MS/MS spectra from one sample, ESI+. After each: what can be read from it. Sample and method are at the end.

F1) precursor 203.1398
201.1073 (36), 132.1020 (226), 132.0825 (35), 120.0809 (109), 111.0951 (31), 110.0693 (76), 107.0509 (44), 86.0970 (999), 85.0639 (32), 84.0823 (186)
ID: Likely formula C9H18N2O3 ([M+H]+, ion C9H19N2O3+). Class: Carboxylic acids and derivatives. A better scan would help confirm this. Estimated probability 0.81. RT 1.3 min.
Candidates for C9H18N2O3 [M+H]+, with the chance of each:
  Ala-Ile, CCC(C)C(NC(=O)C(C)N)C(=O)O (0.07)
  Ala-Leu, CC(C)CC(NC(=O)C(C)N)C(=O)O (0.05)
  Leu-ala, CC(C)CC(N)C(=O)NC(C)C(=O)O (0.04)
  other (0.84)
Assigned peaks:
  m/z 132.1020 C6H14NO2+ (loss of C3H5NO)
  m/z 120.0809 C8H10N+ (loss of CH9NO3)
  m/z 86.0970 C5H12N+ (loss of C4H7NO3)

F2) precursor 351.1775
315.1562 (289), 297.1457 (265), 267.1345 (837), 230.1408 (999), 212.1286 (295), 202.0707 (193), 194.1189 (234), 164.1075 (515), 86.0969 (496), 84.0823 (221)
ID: Likely formula C14H26N2O8 ([M+H]+, ion C14H27N2O8+). Estimated probability 0.98. RT 1.0 min.
Candidates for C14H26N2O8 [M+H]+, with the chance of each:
  CC(C)CC(NCC(=O)C(O)C(O)C(O)CO)C(=O)NCC(=O)O (in silico) (0.10)
  CCC(C)C(NCC(=O)C(O)C(O)C(O)CO)C(=O)NCC(=O)O (in silico) (0.04)
  other (0.86)
Assigned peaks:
  m/z 315.1562 C14H23N2O6+ (loss of 2 H2O)
  m/z 297.1457 C14H21N2O5+ (loss of 3 H2O)
  m/z 267.1345 C13H19N2O4+ (loss of CH8O4)
  m/z 212.1286 C11H18NO3+ (loss of C3H9NO5)
  m/z 202.0707 C8H12NO5+ (loss of C6H15NO3)
  m/z 164.1075 C10H14NO+ (loss of C4H13NO7)
  m/z 86.0969 C5H12N+

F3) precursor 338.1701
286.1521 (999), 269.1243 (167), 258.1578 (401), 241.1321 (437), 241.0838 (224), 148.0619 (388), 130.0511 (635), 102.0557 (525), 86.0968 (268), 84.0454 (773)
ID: Small ions: 102.0557 C4H8NO2+, 86.0968 C5H12N+. RT 1.4 min.

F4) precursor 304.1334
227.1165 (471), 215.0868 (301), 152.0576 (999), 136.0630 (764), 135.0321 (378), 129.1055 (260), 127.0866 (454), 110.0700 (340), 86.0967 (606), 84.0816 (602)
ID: Likely formula C12H21N3O4S ([M+H]+, ion C12H22N3O4S+). Estimated probability 0.73. RT 1.3 min.
Candidates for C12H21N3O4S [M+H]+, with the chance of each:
  Gly-Pro-Met, CSCCC(NC(=O)C1CCCN1C(=O)CN)C(=O)O (0.18)
  other (0.82)
Assigned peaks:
  m/z 227.1165 C11H17NO4+•
  m/z 152.0576 C7H8N2O2+•
  m/z 136.0630 C7H8N2O+•
  m/z 135.0321 C7H5NO2+•
  m/z 127.0866 C6H11N2O+ (loss of C6H11NO3S)
  m/z 86.0967 C5H12N+
  m/z 84.0816 C5H10N+

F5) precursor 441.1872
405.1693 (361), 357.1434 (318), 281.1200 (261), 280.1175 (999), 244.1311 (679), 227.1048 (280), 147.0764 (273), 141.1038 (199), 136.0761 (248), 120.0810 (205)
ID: Likely formula C20H28N2O9 ([M+H]+, ion C20H29N2O9+). A better scan would help confirm this. Estimated probability 0.88. RT 1.5 min.
Candidates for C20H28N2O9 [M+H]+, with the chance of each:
  O=C(CNC(Cc1ccc(O)cc1)C(=O)N1CCCC1C(=O)O)C(O)C(O)C(O)CO (in silico) (0.06)
  O=C(O)C1CCCN1C(=O)C(Cc1ccc(O)cc1)NCC1(O)OC(CO)C(O)C1O (in silico) (0.05)
  other (0.89)
Assigned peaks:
  m/z 357.1434 C19H21N2O5+ (loss of CH8O4)
  m/z 280.1175 C14H18NO5+ (loss of C6H11NO4)
  m/z 147.0764 C5H11N2O3+
  m/z 136.0761 C8H10NO+
  m/z 120.0810 C8H10N+

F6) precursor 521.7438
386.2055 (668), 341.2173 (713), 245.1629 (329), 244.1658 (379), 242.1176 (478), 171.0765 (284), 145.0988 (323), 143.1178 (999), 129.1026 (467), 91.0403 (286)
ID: Small ions: 129.1026 C6H13N2O+. RT 1.1 min.

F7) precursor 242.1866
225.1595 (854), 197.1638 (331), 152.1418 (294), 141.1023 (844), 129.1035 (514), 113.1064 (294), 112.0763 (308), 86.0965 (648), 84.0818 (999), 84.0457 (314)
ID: Ion formula C12H24N3O2+; adduct and structure open. A better scan would help confirm this. Estimated probability 0.90. RT 1.3 min.
Candidates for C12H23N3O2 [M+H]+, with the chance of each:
  3-(4-aminobutyl)-6-(2-methylpropyl)piperazine-2,5-dione, CC(C)CC1NC(=O)C(CCCCN)NC1=O (0.12)
  other (0.88)
Assigned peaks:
  m/z 225.1595 C12H21N2O2+ (loss of NH3)
  m/z 197.1638 C11H21N2O+ (loss of CH3NO)
  m/z 141.1023 C7H13N2O+ (loss of C5H11NO)
  m/z 113.1064 C6H13N2+ (loss of C6H11NO2)
  m/z 112.0763 C6H10NO+ (loss of C6H14N2O)
  m/z 86.0965 C5H12N+ (loss of C7H12N2O2)

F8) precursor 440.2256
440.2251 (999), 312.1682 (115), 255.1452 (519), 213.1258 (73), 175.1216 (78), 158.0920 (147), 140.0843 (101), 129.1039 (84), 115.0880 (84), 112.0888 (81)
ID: Likely formula C18H29N7O6 ([M+H]+, ion C18H30N7O6+). Estimated probability 0.88. RT 1.0 min.
Candidates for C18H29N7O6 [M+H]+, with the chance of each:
  N=C(N)NCCCC(NC(=O)C1CCCN1C(=O)CNC(=O)C1CCC(=O)N1)C(=O)O (in silico) (0.16)
  other (0.84)
Assigned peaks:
  m/z 440.2251 C18H30N7O6+ precursor
  m/z 255.1452 C11H19N4O3+ (loss of C7H11N3O3)
  m/z 213.1258 C13H15N3+•
  m/z 158.0920 C6H12N3O2+

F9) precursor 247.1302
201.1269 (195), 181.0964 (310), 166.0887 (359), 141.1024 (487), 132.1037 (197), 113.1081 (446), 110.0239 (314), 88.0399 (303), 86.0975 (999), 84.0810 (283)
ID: Ion formula probably C10H19N2O5+. A better scan would help confirm this. Estimated probability 0.85. RT 1.3 min.
Candidates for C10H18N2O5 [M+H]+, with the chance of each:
  aspartylleucine, CC(C)CC(NC(=O)C(N)CC(=O)O)C(=O)O (0.13)
  Asp-Ile, CCC(C)C(NC(=O)C(N)CC(=O)O)C(=O)O (0.06)
  Leu-Asp, CC(C)CC(N)C(=O)NC(CC(=O)O)C(=O)O (0.05)
  other (0.76)
Assigned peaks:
  m/z 181.0964 C9H13N2O2+ (loss of CH6O3)
  m/z 141.1024 C7H13N2O+ (loss of C3H6O4)
  m/z 113.1081 C6H13N2+ (loss of C4H6O5)
  m/z 110.0239 C5H4NO2+ (loss of C5H15NO3)
  m/z 88.0399 C3H6NO2+ (loss of C7H13NO3)
  m/z 84.0810 C5H10N+ (loss of C5H9NO5)

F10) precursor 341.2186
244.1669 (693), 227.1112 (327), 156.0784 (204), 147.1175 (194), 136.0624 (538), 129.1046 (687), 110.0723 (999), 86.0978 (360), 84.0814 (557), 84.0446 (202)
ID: Likely formula C16H28N4O4 ([M+H]+, ion C16H29N4O4+). A better scan would help confirm this. Estimated probability 0.87. RT 1.0 min.
Candidates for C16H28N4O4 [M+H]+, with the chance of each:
  prolylprolyllysine, NCCCCC(NC(=O)C1CCCN1C(=O)C1CCCN1)C(=O)O (0.18)
  other (0.82)
Assigned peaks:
  m/z 147.1175 C11H15+ (loss of C5H14N4O4)
  m/z 136.0624 C7H8N2O+•
  m/z 84.0814 C5H10N+
  m/z 84.0446 C4H6NO+

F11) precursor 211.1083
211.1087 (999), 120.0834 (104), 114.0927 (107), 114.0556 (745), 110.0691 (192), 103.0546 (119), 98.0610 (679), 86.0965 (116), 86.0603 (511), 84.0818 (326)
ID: Tentatively Cyclic-Pro-hyp, O=C1C2CC(O)CN2C(=O)C2CCCN12 or a related isomer (C10H14N2O3, [M+H]+). A better scan would help confirm this. Estimated probability 0.59. RT 1.2 min.
Candidates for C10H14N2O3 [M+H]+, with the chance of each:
  Cyclic-Pro-hyp, O=C1C2CC(O)CN2C(=O)C2CCCN12 (0.59)
  other (0.41)
Assigned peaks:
  m/z 211.1087 C10H15N2O3+ precursor
  m/z 114.0556 C5H8NO2+ (loss of C5H7NO)
  m/z 103.0546 C8H7+ (loss of C2H8N2O3)
  m/z 98.0610 C5H8NO+ (loss of C5H7NO2)
  m/z 86.0965 C5H12N+ (loss of C5H3NO3)
  m/z 86.0603 C4H8NO+ (loss of C6H7NO2)

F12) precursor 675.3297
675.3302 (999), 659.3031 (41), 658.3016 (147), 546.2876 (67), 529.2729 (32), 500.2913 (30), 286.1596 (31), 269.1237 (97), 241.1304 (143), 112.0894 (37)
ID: Likely formula C27H46N8O12 ([M+H]+, ion C27H47N8O12+). A better scan would help confirm this. Estimated probability 0.80. RT 1.4 min.
Candidates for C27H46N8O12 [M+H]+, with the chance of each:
  CC(C)CC(NC(=O)C(CCC(=O)O)NC(=O)C(N)CCCN=C(N)N)C(=O)NC(CCC(=O)O)C(=O)NC(CCC(=O)O)C(=O)O (0.12)
  CCC(C)C(NC(=O)C(CCC(=O)O)NC(=O)C(N)CCCNC(=N)N)C(=O)NC(CCC(=O)O)C(=O)NC(CCC(=O)O)C(=O)O (in silico) (0.03)
  other (0.85)
Assigned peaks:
  m/z 675.3302 C27H47N8O12+ precursor
  m/z 658.3016 C27H44N7O12+ (loss of NH3)
  m/z 546.2876 C22H40N7O9+ (loss of C5H7NO3)
  m/z 529.2729 C21H37N8O8+ (loss of C6H10O4)
  m/z 500.2913 C19H42N5O10+ (loss of C8H5N3O2)
  m/z 241.1304 C10H17N4O3+

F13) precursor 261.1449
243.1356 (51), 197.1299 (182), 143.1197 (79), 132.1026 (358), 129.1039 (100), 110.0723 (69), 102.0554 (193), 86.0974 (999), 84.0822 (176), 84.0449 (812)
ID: Ion formula C11H21N2O5+; adduct and structure open. A better scan would help confirm this. RT 1.4 min.

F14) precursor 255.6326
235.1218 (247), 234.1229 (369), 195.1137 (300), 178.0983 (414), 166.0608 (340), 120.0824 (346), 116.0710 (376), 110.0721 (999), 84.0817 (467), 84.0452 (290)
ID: Not annotated. RT 1.2 min.

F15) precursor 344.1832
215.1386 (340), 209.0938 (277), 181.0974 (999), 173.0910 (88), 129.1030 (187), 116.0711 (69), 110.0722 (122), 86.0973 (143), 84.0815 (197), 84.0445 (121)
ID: Tentatively Glu-Pro-Val, CC(C)C(NC(=O)C1CCCN1C(=O)C(N)CCC(=O)O)C(=O)O or a related isomer (C15H25N3O6, [M+H]+). Estimated probability 0.50. RT 1.2 min.
Candidates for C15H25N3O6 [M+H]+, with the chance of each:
  Glu-Pro-Val, CC(C)C(NC(=O)C1CCCN1C(=O)C(N)CCC(=O)O)C(=O)O (0.50)
  Glu-Val-Pro, CC(C)C(NC(=O)C(N)CCC(=O)O)C(=O)N1CCCC1C(=O)O (0.04)
  other (0.46)
Assigned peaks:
  m/z 215.1386 C10H19N2O3+ (loss of C5H7NO3)
  m/z 209.0938 C13H11N3+•
  m/z 181.0974 C9H13N2O2+ (loss of C6H13NO4)
  m/z 173.0910 C7H13N2O3+ (loss of C8H13NO3)
  m/z 129.1030 C6H13N2O+
  m/z 116.0711 C5H10NO2+
  m/z 86.0973 C5H12N+
  m/z 84.0815 C5H10N+
  m/z 84.0445 C4H6NO+

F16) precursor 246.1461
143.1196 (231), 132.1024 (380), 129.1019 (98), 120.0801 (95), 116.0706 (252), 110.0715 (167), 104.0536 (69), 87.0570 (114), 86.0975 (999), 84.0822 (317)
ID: Ion formula C10H20N3O4+; adduct and structure open. A better scan would help confirm this. RT 1.5 min.

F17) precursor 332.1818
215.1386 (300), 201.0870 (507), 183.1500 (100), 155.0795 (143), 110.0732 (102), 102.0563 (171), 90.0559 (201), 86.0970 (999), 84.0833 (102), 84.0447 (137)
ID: Likely formula C14H25N3O6 ([M+H]+, ion C14H26N3O6+). Estimated probability 0.80. RT 1.5 min.
Candidates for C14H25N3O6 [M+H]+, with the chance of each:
  Ile-Glu-Ala, CCC(C)C(N)C(=O)NC(CCC(=O)O)C(=O)NC(C)C(=O)O (0.22)
  other (0.78)
Assigned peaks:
  m/z 215.1386 C10H19N2O3+ (loss of C4H7NO3)
  m/z 201.0870 C8H13N2O4+ (loss of C6H13NO2)
  m/z 183.1500 C10H19N2O+ (loss of C4H7NO5)
  m/z 90.0559 C3H8NO2+
  m/z 86.0970 C5H12N+
  m/z 84.0447 C4H6NO+

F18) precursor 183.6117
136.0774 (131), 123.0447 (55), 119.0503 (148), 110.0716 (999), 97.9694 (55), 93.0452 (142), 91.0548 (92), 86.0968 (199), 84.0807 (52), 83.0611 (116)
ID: Unknown. RT 1.0 min.

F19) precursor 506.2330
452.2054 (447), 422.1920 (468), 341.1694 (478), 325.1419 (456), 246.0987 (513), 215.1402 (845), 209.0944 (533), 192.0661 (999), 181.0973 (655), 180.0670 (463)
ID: Ion formula probably C21H36N3O11+. A better scan would help confirm this. Estimated probability 0.76. RT 1.3 min.
Assigned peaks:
  m/z 452.2054 C21H30N3O8+ (loss of 3 H2O)
  m/z 422.1920 C20H28N3O7+ (loss of CH8O4)
  m/z 341.1694 C16H25N2O6+ (loss of C5H11NO5)
  m/z 246.0987 C13H14N2O3+•
  m/z 215.1402 C10H19N2O3+
  m/z 209.0944 C13H11N3+•
  m/z 192.0661 C10H10NO3+
  m/z 181.0973 C9H13N2O2+

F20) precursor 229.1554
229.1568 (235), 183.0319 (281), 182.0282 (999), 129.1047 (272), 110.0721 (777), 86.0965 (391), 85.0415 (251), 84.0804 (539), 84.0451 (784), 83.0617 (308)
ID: Ion formula probably C11H21N2O3+. A better scan would help confirm this. RT 1.3 min.

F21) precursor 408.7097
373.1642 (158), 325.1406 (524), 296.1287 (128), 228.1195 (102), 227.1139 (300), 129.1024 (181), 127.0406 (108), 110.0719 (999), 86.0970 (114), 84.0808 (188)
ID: Small ions: 129.1024 C6H13N2O+, 86.0970 C5H12N+, 84.0808 C5H10N+. RT 1.0 min.

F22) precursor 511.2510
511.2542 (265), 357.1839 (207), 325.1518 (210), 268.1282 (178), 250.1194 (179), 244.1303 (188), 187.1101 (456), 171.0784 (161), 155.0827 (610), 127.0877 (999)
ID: Ion formula C22H35N6O8+; adduct and structure open. Estimated probability 0.98. RT 1.2 min.
Assigned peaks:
  m/z 511.2542 C22H35N6O8+ precursor
  m/z 268.1282 C12H18N3O4+
  m/z 250.1194 C12H16N3O3+
  m/z 187.1101 C11H13N3+•
  m/z 171.0784 C10H9N3+•

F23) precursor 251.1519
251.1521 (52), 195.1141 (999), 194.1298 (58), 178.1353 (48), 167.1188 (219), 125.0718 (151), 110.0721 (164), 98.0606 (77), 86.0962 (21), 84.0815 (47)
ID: Ion formula probably C12H19N4O2+. A better scan would help confirm this. RT 1.0 min.

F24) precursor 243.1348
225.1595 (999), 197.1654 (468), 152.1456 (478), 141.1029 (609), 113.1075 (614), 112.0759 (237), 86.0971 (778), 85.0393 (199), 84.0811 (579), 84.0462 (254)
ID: Ion formula probably C11H19N2O4+. A better scan would help confirm this. Estimated probability 0.77. RT 1.5 min.
Assigned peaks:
  m/z 141.1029 C7H13N2O+ (loss of C4H6O3)
  m/z 113.1075 C6H13N2+ (loss of C5H6O4)
  m/z 112.0759 C6H10NO+ (loss of C5H9NO3)
  m/z 86.0971 C5H12N+ (loss of C6H7NO4)
  m/z 85.0393 C3H5N2O+ (loss of C8H14O3)
  m/z 84.0811 C5H10N+ (loss of C6H9NO4)

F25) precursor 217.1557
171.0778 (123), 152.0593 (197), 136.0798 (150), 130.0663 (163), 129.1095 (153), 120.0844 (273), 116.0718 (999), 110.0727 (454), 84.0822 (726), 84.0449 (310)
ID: Ion formula C10H21N2O3+; adduct and structure open. A better scan would help confirm this. RT 1.0 min.

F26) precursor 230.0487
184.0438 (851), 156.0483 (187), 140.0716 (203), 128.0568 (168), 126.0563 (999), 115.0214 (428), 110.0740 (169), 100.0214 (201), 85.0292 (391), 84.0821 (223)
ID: Ion formula C9H12NO4S+; adduct and structure open. A better scan would help confirm this. RT 1.5 min.

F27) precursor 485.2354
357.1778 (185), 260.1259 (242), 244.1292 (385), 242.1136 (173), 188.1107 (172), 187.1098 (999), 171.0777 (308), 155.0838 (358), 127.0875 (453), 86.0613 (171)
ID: Ion formula probably C20H33N6O8+. A better scan would help confirm this. Estimated probability 0.70. RT 1.0 min.
Assigned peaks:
  m/z 357.1778 C15H25N4O6+ (loss of C5H8N2O2)
  m/z 244.1292 C10H18N3O4+
  m/z 242.1136 C10H16N3O4+
  m/z 187.1098 C11H13N3+•
  m/z 127.0875 C6H11N2O+

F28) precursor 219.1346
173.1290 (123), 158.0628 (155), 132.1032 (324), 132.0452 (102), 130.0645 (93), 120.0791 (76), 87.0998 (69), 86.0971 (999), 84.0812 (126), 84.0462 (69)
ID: Likely formula C9H18N2O4 ([M+H]+, ion C9H19N2O4+). A better scan would help confirm this. Estimated probability 0.93. RT 1.2 min.
Assigned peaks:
  m/z 173.1290 C8H17N2O2+ (loss of CH2O2)
  m/z 130.0645 C9H8N+ (loss of H11NO4)
  m/z 86.0971 C5H12N+ (loss of C4H7NO4)
  m/z 84.0812 C5H10N+ (loss of C4H9NO4)

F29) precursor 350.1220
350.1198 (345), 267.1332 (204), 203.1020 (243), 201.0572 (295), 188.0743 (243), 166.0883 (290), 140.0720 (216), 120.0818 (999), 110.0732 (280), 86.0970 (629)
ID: Ion formula probably C15H21NNaO7+. A better scan would help confirm this. RT 1.2 min.

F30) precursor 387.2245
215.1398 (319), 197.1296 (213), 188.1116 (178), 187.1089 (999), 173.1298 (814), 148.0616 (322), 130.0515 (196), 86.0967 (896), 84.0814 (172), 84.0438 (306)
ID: Ion formula probably C17H31N4O6+. RT 1.4 min.

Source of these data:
Organism or sample type: Enterococcus faecium
MS platform: maXis
Study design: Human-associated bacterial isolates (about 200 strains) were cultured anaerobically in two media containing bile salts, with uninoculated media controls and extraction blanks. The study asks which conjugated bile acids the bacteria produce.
Time: 72 h anaerobic incubation
Medium: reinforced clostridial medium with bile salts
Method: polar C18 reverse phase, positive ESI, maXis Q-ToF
Extract: methanol
Strain: Enterococcus faecium ERV165
Material: bacterial culture
Project: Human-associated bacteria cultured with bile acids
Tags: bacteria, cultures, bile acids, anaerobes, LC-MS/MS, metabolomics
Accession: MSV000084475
